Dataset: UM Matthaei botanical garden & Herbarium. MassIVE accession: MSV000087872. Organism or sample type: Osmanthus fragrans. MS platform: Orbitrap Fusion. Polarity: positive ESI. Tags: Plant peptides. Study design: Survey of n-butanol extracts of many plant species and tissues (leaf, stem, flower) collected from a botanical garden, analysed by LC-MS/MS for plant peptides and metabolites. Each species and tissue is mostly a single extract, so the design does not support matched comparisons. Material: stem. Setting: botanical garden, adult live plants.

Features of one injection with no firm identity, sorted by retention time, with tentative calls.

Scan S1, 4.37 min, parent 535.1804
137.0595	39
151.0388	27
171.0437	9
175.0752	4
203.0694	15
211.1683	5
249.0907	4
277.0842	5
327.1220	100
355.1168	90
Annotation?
Tentative composition C26H31O12+.
Peak assignments: 355.1168: C20H19O6+ (C6H12O6 lost); 327.1220: C19H19O5+; 171.0437: C11H7O2+; 151.0388: C8H7O3+; 137.0595: C8H9O2+
Chance of each structure for C26H30O12 [M+H]+: 12% COc1cc(CC2C(=O)OCC2C(=O)c2ccc(OC3OC(CO)C(O)C(O)C3O)c(OC)c2)ccc1O; 88% other

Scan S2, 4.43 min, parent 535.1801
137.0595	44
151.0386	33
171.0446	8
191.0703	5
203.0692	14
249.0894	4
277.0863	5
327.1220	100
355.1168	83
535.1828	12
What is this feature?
Tentative composition C26H31O12+.
Peak assignments: 535.1828: C26H31O12+ precursor; 355.1168: C20H19O6+ (C6H12O6 lost); 327.1220: C19H19O5+; 277.0863: C18H13O3+; 191.0703: C11H11O3+; 171.0446: C11H7O2+; 151.0386: C8H7O3+; 137.0595: C8H9O2+
Chance of each structure for C26H30O12 [M+H]+: 12% COc1cc(CC2C(=O)OCC2C(=O)c2ccc(OC3OC(CO)C(O)C(O)C3O)c(OC)c2)ccc1O; 88% other

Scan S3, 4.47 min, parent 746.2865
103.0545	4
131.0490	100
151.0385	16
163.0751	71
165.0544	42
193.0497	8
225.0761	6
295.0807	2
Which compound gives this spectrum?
[M+NH4]+ of C33H44O18; a weak lead is CC=C1C(OC2OC(CO)C(O)C(O)C2O)OC=C(C(=O)OC)C1CC(=O)OCC1OC(Oc2ccc(C=CCO)cc2OC)C(O)C(O)C1O or something close to it.
Peak assignments: 225.0761: C11H13O5+; 193.0497: C10H9O4+; 165.0544: C9H9O3+; 163.0751: C10H11O2+; 151.0385: C8H7O3+; 131.0490: C9H7O+; 103.0545: C8H7+
Chance of each structure for C33H44O18 [M+NH4]+: 51% CC=C1C(OC2OC(CO)C(O)C(O)C2O)OC=C(C(=O)OC)C1CC(=O)OCC1OC(Oc2ccc(C=CCO)cc2OC)C(O)C(O)C1O; 49% other

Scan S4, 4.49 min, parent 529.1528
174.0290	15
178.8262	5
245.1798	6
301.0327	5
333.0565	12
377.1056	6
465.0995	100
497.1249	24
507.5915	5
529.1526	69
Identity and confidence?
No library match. No confident formula.

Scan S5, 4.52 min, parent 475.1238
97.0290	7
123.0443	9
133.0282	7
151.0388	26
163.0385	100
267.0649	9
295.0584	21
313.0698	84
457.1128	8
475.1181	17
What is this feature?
Tentative composition C23H23O11+.
Peak assignments: 457.1128: C23H21O10+ (H2O lost); 313.0698: C17H13O6+ (C6H10O5 lost); 267.0649: C16H11O4+; 163.0385: C9H7O3+; 151.0388: C8H7O3+; 133.0282: C8H5O2+; 123.0443: C7H7O2+; 97.0290: C5H5O2+

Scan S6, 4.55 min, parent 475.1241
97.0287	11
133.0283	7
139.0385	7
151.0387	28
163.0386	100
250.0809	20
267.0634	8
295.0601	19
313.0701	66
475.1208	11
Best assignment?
Tentative composition C23H23O11+.
Peak assignments: 475.1208: C23H23O11+ precursor; 313.0701: C17H13O6+ (C6H10O5 lost); 295.0601: C17H11O5+ (C6H12O6 lost); 163.0386: C9H7O3+; 151.0387: C8H7O3+; 139.0385: C7H7O3+; 133.0283: C8H5O2+; 97.0287: C5H5O2+

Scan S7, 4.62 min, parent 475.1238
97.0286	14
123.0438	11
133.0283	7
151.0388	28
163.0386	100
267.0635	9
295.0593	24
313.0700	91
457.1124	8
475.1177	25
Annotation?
Tentative composition C23H23O11+.
Peak assignments: 457.1124: C23H21O10+ (H2O lost); 313.0700: C17H13O6+ (C6H10O5 lost); 295.0593: C17H11O5+ (C6H12O6 lost); 163.0386: C9H7O3+; 151.0388: C8H7O3+; 133.0283: C8H5O2+; 123.0438: C7H7O2+; 97.0286: C5H5O2+

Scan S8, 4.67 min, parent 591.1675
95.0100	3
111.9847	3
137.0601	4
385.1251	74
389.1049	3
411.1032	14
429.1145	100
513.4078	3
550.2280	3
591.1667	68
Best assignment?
Ion C26H32NaO14+, likely [M+Na]+ of C26H32O14; structure open.
Peak assignments: 591.1667: C26H32NaO14+ precursor; 429.1145: C20H22NaO9+ (C6H10O5 lost); 385.1251: C19H22NaO7+; 137.0601: C8H9O2+

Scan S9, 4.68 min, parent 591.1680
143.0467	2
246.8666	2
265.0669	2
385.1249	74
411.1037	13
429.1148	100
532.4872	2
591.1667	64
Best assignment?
Ion C26H32NaO14+, likely [M+Na]+ of C26H32O14; structure open.
Peak assignments: 591.1667: C26H32NaO14+ precursor; 429.1148: C20H22NaO9+ (C6H10O5 lost); 411.1037: C20H20NaO8+ (C6H12O6 lost); 385.1249: C19H22NaO7+

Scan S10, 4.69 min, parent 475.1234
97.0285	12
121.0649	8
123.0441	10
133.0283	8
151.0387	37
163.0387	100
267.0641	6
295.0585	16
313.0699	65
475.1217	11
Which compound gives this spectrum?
Tentative composition C23H23O11+.
Peak assignments: 475.1217: C23H23O11+ precursor; 313.0699: C17H13O6+ (C6H10O5 lost); 267.0641: C16H11O4+; 163.0387: C9H7O3+; 151.0387: C8H7O3+; 133.0283: C8H5O2+; 123.0441: C7H7O2+; 121.0649: C8H9O+; 97.0285: C5H5O2+

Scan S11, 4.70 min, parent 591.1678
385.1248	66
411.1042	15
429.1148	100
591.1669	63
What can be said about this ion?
Ion C26H32NaO14+, likely [M+Na]+ of C26H32O14; structure open.
Peak assignments: 591.1669: C26H32NaO14+ precursor; 429.1148: C20H22NaO9+ (C6H10O5 lost); 411.1042: C20H20NaO8+ (C6H12O6 lost); 385.1248: C19H22NaO7+

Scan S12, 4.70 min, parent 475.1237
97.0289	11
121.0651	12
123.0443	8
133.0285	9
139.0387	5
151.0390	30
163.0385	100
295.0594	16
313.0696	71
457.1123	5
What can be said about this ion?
Tentative composition C23H23O11+.
Peak assignments: 457.1123: C23H21O10+ (H2O lost); 313.0696: C17H13O6+ (C6H10O5 lost); 295.0594: C17H11O5+ (C6H12O6 lost); 163.0385: C9H7O3+; 151.0390: C8H7O3+; 139.0387: C7H7O3+; 133.0285: C8H5O2+; 123.0443: C7H7O2+; 121.0651: C8H9O+; 97.0289: C5H5O2+

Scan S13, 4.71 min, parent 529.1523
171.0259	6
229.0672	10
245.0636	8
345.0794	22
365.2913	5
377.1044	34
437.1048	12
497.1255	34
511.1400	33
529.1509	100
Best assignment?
Tentative composition C21H30NaO14+.
Peak assignments: 529.1509: C21H30NaO14+ precursor; 511.1400: C21H28NaO13+ (H2O lost); 497.1255: C20H26NaO13+ (CH4O lost); 437.1048: C18H22NaO11+ (C3H8O3 lost); 377.1044: C13H22NaO11+ (C8H8O3 lost); 345.0794: C12H18NaO10+ (C9H12O4 lost); 245.0636: C8H14NaO7+; 171.0259: C5H8NaO5+

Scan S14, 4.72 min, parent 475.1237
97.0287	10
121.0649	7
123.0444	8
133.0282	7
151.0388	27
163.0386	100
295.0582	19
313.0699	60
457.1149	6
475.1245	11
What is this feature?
Tentative composition C23H23O11+.
Peak assignments: 475.1245: C23H23O11+ precursor; 457.1149: C23H21O10+ (H2O lost); 313.0699: C17H13O6+ (C6H10O5 lost); 163.0386: C9H7O3+; 151.0388: C8H7O3+; 133.0282: C8H5O2+; 123.0444: C7H7O2+; 121.0649: C8H9O+; 97.0287: C5H5O2+

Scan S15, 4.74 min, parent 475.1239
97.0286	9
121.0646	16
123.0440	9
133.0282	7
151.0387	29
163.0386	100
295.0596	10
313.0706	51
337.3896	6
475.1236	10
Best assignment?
Tentative composition C23H23O11+.
Peak assignments: 475.1236: C23H23O11+ precursor; 313.0706: C17H13O6+ (C6H10O5 lost); 295.0596: C17H11O5+ (C6H12O6 lost); 163.0386: C9H7O3+; 151.0387: C8H7O3+; 133.0282: C8H5O2+; 123.0440: C7H7O2+; 121.0646: C8H9O+; 97.0286: C5H5O2+

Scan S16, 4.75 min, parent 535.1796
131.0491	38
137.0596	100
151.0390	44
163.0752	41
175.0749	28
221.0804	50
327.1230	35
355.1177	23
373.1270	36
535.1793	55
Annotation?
[M+H-H2O]+ of C26H32O13; probably COc1cc(C2OCC3(O)C(c4ccc(OC5OC(CO)C(O)C(O)C5O)c(OC)c4)OCC23O)ccc1O or a near isomer.
Peak assignments: 535.1793: C26H31O12+ precursor; 373.1270: C20H21O7+ (C6H10O5 lost); 355.1177: C20H19O6+ (C6H12O6 lost); 327.1230: C19H19O5+; 221.0804: C12H13O4+; 175.0749: C11H11O2+; 163.0752: C10H11O2+; 151.0390: C8H7O3+; 137.0596: C8H9O2+; 131.0491: C9H7O+

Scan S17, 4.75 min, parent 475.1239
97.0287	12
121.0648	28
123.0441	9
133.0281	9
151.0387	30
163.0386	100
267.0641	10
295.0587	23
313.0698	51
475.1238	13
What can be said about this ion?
Tentative composition C23H23O11+.
Peak assignments: 475.1238: C23H23O11+ precursor; 313.0698: C17H13O6+ (C6H10O5 lost); 267.0641: C16H11O4+; 163.0386: C9H7O3+; 151.0387: C8H7O3+; 133.0281: C8H5O2+; 123.0441: C7H7O2+; 121.0648: C8H9O+; 97.0287: C5H5O2+

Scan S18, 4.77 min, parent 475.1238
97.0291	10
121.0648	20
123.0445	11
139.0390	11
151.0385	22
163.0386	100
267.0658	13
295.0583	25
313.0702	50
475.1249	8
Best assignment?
Tentative composition C23H23O11+.
Peak assignments: 475.1249: C23H23O11+ precursor; 313.0702: C17H13O6+ (C6H10O5 lost); 267.0658: C16H11O4+; 163.0386: C9H7O3+; 151.0385: C8H7O3+; 139.0390: C7H7O3+; 123.0445: C7H7O2+; 121.0648: C8H9O+; 97.0291: C5H5O2+

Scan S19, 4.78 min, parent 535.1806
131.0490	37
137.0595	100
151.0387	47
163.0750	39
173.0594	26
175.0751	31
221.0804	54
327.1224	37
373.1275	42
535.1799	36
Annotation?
[M+H-H2O]+ of C26H32O13; probably COc1cc(C2OCC3(O)C(c4ccc(OC5OC(CO)C(O)C(O)C5O)c(OC)c4)OCC23O)ccc1O or a near isomer.
Peak assignments: 535.1799: C26H31O12+ precursor; 373.1275: C20H21O7+ (C6H10O5 lost); 327.1224: C19H19O5+; 221.0804: C12H13O4+; 175.0751: C11H11O2+; 173.0594: C11H9O2+; 163.0750: C10H11O2+; 151.0387: C8H7O3+; 137.0595: C8H9O2+; 131.0490: C9H7O+

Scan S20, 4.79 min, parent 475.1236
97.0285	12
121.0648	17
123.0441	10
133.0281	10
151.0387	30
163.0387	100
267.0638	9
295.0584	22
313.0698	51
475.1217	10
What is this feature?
Tentative composition C23H23O11+.
Peak assignments: 475.1217: C23H23O11+ precursor; 313.0698: C17H13O6+ (C6H10O5 lost); 163.0387: C9H7O3+; 151.0387: C8H7O3+; 133.0281: C8H5O2+; 123.0441: C7H7O2+; 121.0648: C8H9O+; 97.0285: C5H5O2+

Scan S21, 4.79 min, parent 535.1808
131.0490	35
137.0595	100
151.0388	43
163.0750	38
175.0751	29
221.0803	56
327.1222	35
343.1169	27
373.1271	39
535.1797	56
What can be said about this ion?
[M+H-H2O]+ of C26H32O13; probably COc1cc(C2OCC3(O)C(c4ccc(OC5OC(CO)C(O)C(O)C5O)c(OC)c4)OCC23O)ccc1O or a near isomer.
Peak assignments: 535.1797: C26H31O12+ precursor; 373.1271: C20H21O7+ (C6H10O5 lost); 343.1169: C19H19O6+ (C7H12O6 lost); 327.1222: C19H19O5+; 221.0803: C12H13O4+; 175.0751: C11H11O2+; 163.0750: C10H11O2+; 151.0388: C8H7O3+; 137.0595: C8H9O2+; 131.0490: C9H7O+

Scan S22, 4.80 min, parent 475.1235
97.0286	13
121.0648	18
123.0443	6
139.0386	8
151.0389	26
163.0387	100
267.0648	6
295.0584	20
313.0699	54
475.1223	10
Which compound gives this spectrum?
Tentative composition C23H23O11+.
Peak assignments: 475.1223: C23H23O11+ precursor; 313.0699: C17H13O6+ (C6H10O5 lost); 267.0648: C16H11O4+; 163.0387: C9H7O3+; 151.0389: C8H7O3+; 139.0386: C7H7O3+; 123.0443: C7H7O2+; 121.0648: C8H9O+; 97.0286: C5H5O2+

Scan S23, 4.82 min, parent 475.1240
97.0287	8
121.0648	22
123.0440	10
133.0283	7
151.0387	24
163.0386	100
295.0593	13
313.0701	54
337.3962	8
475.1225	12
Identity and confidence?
Tentative composition C23H23O11+.
Peak assignments: 475.1225: C23H23O11+ precursor; 313.0701: C17H13O6+ (C6H10O5 lost); 295.0593: C17H11O5+ (C6H12O6 lost); 163.0386: C9H7O3+; 151.0387: C8H7O3+; 133.0283: C8H5O2+; 123.0440: C7H7O2+; 121.0648: C8H9O+; 97.0287: C5H5O2+

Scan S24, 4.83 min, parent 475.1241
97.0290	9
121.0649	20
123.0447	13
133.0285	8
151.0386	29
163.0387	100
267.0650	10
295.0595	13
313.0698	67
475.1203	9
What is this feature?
Tentative composition C23H23O11+.
Peak assignments: 475.1203: C23H23O11+ precursor; 313.0698: C17H13O6+ (C6H10O5 lost); 295.0595: C17H11O5+ (C6H12O6 lost); 267.0650: C16H11O4+; 163.0387: C9H7O3+; 151.0386: C8H7O3+; 133.0285: C8H5O2+; 123.0447: C7H7O2+; 121.0649: C8H9O+; 97.0290: C5H5O2+

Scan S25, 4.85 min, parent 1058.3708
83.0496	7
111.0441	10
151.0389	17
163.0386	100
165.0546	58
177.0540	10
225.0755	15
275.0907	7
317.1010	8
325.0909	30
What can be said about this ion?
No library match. No confident formula. Low-mass fragments fit 111.0441 C6H7O2+, 83.0496 C5H7O+.

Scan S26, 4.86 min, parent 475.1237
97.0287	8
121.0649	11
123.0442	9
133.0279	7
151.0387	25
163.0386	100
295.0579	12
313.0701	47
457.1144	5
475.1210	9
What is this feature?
Tentative composition C23H23O11+.
Peak assignments: 475.1210: C23H23O11+ precursor; 457.1144: C23H21O10+ (H2O lost); 313.0701: C17H13O6+ (C6H10O5 lost); 163.0386: C9H7O3+; 151.0387: C8H7O3+; 133.0279: C8H5O2+; 123.0442: C7H7O2+; 121.0649: C8H9O+; 97.0287: C5H5O2+

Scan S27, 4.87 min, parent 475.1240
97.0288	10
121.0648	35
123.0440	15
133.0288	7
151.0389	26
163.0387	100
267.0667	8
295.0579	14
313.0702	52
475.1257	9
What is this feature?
Tentative composition C23H23O11+.
Peak assignments: 475.1257: C23H23O11+ precursor; 313.0702: C17H13O6+ (C6H10O5 lost); 267.0667: C16H11O4+; 163.0387: C9H7O3+; 151.0389: C8H7O3+; 133.0288: C8H5O2+; 123.0440: C7H7O2+; 121.0648: C8H9O+; 97.0288: C5H5O2+

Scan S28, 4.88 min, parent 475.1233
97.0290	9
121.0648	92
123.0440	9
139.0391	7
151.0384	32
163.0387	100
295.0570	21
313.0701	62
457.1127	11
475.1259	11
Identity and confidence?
Tentative composition C23H23O11+.
Peak assignments: 475.1259: C23H23O11+ precursor; 457.1127: C23H21O10+ (H2O lost); 313.0701: C17H13O6+ (C6H10O5 lost); 163.0387: C9H7O3+; 151.0384: C8H7O3+; 139.0391: C7H7O3+; 123.0440: C7H7O2+; 121.0648: C8H9O+; 97.0290: C5H5O2+

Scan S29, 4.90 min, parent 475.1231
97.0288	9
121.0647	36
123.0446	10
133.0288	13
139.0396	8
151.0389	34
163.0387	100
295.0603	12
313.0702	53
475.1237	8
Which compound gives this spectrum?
Tentative composition C23H23O11+.
Peak assignments: 475.1237: C23H23O11+ precursor; 313.0702: C17H13O6+ (C6H10O5 lost); 295.0603: C17H11O5+ (C6H12O6 lost); 163.0387: C9H7O3+; 151.0389: C8H7O3+; 139.0396: C7H7O3+; 133.0288: C8H5O2+; 123.0446: C7H7O2+; 121.0647: C8H9O+; 97.0288: C5H5O2+

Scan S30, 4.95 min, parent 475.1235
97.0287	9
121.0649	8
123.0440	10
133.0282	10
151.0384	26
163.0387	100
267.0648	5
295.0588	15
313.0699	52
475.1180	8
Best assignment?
Tentative composition C23H23O11+.
Peak assignments: 313.0699: C17H13O6+ (C6H10O5 lost); 267.0648: C16H11O4+; 163.0387: C9H7O3+; 151.0384: C8H7O3+; 133.0282: C8H5O2+; 123.0440: C7H7O2+; 121.0649: C8H9O+; 97.0287: C5H5O2+
